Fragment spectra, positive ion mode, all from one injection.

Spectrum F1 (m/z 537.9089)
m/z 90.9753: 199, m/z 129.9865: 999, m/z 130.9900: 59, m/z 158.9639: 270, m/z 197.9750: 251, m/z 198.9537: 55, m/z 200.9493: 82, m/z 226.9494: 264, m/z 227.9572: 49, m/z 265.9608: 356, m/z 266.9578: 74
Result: Reads as inorganic or metal-containing ion. (p = 0.80). RT 11.8 min.

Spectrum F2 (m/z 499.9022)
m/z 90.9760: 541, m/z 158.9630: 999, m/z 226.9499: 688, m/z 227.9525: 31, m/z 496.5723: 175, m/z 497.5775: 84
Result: Reads as inorganic or metal-containing ion. (p = 0.80). RT 11.9 min.

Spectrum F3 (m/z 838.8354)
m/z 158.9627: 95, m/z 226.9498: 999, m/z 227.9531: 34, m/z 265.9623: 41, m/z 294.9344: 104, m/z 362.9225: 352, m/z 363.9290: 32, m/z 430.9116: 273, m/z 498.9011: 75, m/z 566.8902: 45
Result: Likely salt cluster ion: C12H8O20F6Na11+. (p = 0.89). RT 11.9 min.

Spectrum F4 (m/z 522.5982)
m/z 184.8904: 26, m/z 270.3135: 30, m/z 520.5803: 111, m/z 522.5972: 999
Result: Best ion formula, uncertain: C36H76N+. RT 12.0 min.

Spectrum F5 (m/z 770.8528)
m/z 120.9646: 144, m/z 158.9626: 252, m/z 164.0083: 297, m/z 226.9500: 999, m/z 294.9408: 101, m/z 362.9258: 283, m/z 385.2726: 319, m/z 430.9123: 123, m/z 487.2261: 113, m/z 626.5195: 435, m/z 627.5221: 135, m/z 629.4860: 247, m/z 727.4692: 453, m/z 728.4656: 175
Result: Likely salt cluster ion: C11H7O18F6Na10+. A better scan would help confirm this. (p = 0.88). RT 12.1 min.

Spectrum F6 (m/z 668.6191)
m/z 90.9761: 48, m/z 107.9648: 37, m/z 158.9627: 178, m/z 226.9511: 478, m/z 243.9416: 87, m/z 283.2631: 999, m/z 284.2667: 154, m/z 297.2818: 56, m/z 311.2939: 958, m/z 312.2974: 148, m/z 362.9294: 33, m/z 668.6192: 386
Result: Best ion formula, uncertain: C41H82NO5+. RT 12.2 min.
Assigned peaks: 283.2631 C18H35O2+ | 311.2939 C20H39O2+ | 668.6192 C41H82NO5+ precursor

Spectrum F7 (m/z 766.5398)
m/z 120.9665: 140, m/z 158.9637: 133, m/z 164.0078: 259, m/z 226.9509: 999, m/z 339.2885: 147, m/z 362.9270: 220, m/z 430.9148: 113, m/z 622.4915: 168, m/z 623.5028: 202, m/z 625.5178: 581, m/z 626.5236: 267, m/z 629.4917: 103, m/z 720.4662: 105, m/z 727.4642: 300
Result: Ion formula C43H77NO8P+; adduct and structure open. Some main peaks are unassigned, so the spectrum may be mixed. RT 12.2 min.

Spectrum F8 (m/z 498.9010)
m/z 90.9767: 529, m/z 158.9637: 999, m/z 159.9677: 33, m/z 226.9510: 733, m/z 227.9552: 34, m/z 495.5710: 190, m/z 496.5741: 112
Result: Likely salt cluster ion: C7H3O10F6Na6+. (p = 0.96). RT 12.2 min.

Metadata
Organism: Mus musculus
MS platform: impact
Preparation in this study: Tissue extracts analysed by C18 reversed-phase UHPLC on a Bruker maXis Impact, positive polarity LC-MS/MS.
Material: uterus
Treatment: Candida colonization
Method: C18 RP-UHPLC positive maXis Impact
